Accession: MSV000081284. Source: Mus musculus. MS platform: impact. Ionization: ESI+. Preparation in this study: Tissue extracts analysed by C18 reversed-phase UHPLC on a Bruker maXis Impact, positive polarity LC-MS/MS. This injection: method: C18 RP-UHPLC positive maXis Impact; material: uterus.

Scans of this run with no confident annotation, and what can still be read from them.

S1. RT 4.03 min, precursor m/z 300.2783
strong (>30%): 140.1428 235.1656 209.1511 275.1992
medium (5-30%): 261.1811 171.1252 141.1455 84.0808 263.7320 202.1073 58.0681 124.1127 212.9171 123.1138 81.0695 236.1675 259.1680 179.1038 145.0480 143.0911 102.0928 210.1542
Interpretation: By mass alone: 84.0808 C5H10N+, 81.0695 C6H9+.

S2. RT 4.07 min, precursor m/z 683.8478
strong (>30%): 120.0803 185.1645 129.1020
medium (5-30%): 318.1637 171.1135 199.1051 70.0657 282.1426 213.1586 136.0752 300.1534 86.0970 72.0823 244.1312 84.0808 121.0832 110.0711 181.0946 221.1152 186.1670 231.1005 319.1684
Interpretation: By mass alone: 120.0803 C8H10N+, 86.0970 C5H12N+, 84.0808 C5H10N+, 70.0657 C4H8N+. Possible markers: 120.0803 (phenylalanine immonium).

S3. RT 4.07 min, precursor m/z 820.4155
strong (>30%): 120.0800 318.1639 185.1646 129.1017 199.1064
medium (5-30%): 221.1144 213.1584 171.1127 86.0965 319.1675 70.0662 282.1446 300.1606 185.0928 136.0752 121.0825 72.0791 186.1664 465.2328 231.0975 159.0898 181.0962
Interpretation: By mass alone: 120.0800 C8H10N+, 86.0965 C5H12N+. Possible markers: 120.0800 (phenylalanine immonium), 86.0965 (leucine or isoleucine immonium).

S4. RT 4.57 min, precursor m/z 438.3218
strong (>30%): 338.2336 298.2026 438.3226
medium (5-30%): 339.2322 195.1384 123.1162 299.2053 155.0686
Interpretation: Tentative formulas, best first: C25H44NO5+ 0.81. Under C25H44NO5+: assigned ions: 339.2322 C23H31O2+, 338.2336 C19H32NO4+, 298.2026 C16H28NO4+, 195.1384 C12H19O2+, 123.1162 C9H15+.

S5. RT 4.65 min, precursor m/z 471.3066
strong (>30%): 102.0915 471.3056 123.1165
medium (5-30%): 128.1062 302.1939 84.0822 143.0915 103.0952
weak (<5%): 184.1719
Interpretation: Likely formula C24H42N2O7 ([M+H]+, ion C24H43N2O7+). (p = 0.79).
Assigned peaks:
471.3056: C24H43N2O7+ (precursor)
302.1939: C15H28NO5+
128.1062: C7H14NO+
123.1165: C9H15+
102.0915: C5H12NO+

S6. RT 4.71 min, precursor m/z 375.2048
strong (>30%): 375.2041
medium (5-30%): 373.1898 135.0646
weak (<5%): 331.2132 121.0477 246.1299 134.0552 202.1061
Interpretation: Best ion formula, uncertain: C24H27N2O2+. A better scan would help confirm this.

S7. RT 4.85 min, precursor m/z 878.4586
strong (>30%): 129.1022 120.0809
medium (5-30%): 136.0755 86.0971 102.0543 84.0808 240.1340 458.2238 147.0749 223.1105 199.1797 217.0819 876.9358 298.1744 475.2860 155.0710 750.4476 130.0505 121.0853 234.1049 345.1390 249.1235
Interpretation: By mass alone: 155.0710 C8H11O3+, 130.0505 C5H8NO3+, 120.0809 C8H10N+, 102.0543 C4H8NO2+, 86.0971 C5H12N+, 84.0808 C5H10N+. Possible markers: 120.0809 (phenylalanine immonium), 86.0971 (leucine or isoleucine immonium), 84.0808 (lysine or pipecolate immonium).

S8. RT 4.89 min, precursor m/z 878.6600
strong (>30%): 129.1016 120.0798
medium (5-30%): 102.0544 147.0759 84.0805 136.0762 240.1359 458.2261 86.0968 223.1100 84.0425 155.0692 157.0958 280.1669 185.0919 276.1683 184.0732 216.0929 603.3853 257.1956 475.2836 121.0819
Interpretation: By mass alone: 147.0759 C5H11N2O3+, 136.0762 C8H10NO+, 102.0544 C4H8NO2+, 86.0968 C5H12N+, 84.0805 C5H10N+. Possible markers: 136.0762 (tyrosine immonium), 84.0805 (lysine or pipecolate immonium).

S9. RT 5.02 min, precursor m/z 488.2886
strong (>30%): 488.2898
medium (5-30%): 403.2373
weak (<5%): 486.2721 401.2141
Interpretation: Best ion formula, uncertain: C28H39N3NaO3+.

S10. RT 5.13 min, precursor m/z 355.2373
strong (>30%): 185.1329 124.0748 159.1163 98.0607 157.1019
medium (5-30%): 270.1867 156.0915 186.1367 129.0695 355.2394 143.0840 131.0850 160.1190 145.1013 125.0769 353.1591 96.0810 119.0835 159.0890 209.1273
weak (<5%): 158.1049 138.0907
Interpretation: Best ion formula, uncertain: C22H31N2O2+. (p = 0.77).
Assigned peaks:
355.2394: C22H31N2O2+ (precursor)
270.1867: C18H24NO+ loss of C4H7NO
209.1273: C11H17N2O2+
185.1329: C14H17+
159.1163: C12H15+
157.1019: C12H13+
145.1013: C11H13+
138.0907: C8H12NO+
131.0850: C10H11+
129.0695: C10H9+
124.0748: C7H10NO+
98.0607: C5H8NO+
96.0810: C6H10N+

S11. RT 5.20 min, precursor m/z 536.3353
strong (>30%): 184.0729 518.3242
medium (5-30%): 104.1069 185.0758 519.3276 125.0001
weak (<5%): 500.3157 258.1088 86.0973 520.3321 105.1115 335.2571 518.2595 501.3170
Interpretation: Likely formula C26H50NO8P ([M+H]+, ion C26H51NO8P+). Class: Glycerophospholipids. (p = 0.81).
Assigned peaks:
518.3242: C26H49NO7P+ loss of H2O
125.0001: C2H6O4P+
104.1069: C5H14NO+

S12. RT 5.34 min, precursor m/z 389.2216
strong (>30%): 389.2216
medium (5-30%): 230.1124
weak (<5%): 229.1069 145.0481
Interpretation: Best ion formula, uncertain: C23H30N2NaO2+. A better scan would help confirm this.

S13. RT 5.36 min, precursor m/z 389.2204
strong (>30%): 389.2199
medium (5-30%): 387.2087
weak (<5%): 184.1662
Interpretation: Best ion formula, uncertain: C21H25N8+. A better scan would help confirm this.

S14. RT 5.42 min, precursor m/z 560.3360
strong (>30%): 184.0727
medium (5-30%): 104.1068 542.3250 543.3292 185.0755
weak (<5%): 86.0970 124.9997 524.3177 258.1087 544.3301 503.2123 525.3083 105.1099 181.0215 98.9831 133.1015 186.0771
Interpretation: Likely formula C28H50NO8P ([M+H]+, ion C28H51NO8P+). Class: Glycerophospholipids. (p = 0.99).
Assigned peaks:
542.3250: C28H49NO7P+ loss of H2O
104.1068: C5H14NO+

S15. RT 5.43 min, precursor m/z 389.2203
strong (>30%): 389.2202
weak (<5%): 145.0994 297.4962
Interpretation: Best ion formula, uncertain: C23H30N2NaO2+. A better scan would help confirm this. (p = 0.70)

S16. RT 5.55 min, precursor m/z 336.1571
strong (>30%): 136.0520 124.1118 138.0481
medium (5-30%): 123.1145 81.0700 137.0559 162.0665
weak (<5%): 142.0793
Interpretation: Best ion formula, uncertain: C15H27ClNO5+. (p = 0.50).
Chance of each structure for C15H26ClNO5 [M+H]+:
CC1(C)CC(OC(=O)CCC(=O)O)CC(C)(C)N1OCCCl (in silico) 0.15
other 0.85
Assigned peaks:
136.0520: C5H11ClNO+
124.1118: C8H14N+
81.0700: C6H9+

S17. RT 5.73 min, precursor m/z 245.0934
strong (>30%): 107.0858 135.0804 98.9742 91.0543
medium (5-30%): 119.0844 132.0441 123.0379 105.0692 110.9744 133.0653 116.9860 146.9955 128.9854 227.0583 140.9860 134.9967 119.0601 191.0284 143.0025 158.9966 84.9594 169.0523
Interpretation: By mass alone: 119.0601 C7H7N2+, 107.0858 C8H11+, 105.0692 C8H9+, 91.0543 C7H7+. Possible markers: 91.0543 (benzyl or tropylium).

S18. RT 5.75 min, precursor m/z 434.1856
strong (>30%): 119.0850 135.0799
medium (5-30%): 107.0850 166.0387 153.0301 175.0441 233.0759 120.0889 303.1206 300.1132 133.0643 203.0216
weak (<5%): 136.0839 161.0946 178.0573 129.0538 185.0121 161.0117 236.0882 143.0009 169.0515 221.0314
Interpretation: By mass alone: 119.0850 C9H11+, 107.0850 C8H11+.

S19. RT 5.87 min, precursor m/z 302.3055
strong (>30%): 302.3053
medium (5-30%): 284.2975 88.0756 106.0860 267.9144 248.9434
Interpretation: The ion is C18H40NO2+. A better scan would help confirm this.

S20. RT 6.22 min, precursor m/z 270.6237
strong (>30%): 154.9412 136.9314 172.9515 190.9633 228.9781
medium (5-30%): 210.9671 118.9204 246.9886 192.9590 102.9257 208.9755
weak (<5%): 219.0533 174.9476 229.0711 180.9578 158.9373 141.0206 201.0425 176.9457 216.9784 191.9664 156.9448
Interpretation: Reads as inorganic or metal-containing ion. (p = 0.80)

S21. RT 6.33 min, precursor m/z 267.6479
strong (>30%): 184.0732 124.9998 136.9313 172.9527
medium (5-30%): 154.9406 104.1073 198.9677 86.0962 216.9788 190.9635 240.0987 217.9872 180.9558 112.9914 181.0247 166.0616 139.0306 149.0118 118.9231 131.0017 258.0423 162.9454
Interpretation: Reads as inorganic or metal-containing ion. A better scan would help confirm this. (p = 0.78)

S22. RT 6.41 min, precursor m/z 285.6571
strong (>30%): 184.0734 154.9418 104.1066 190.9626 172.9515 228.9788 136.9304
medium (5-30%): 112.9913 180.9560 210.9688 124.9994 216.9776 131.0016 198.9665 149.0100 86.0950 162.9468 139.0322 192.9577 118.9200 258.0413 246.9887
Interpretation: Reads as inorganic or metal-containing ion. A better scan would help confirm this. (p = 0.62)
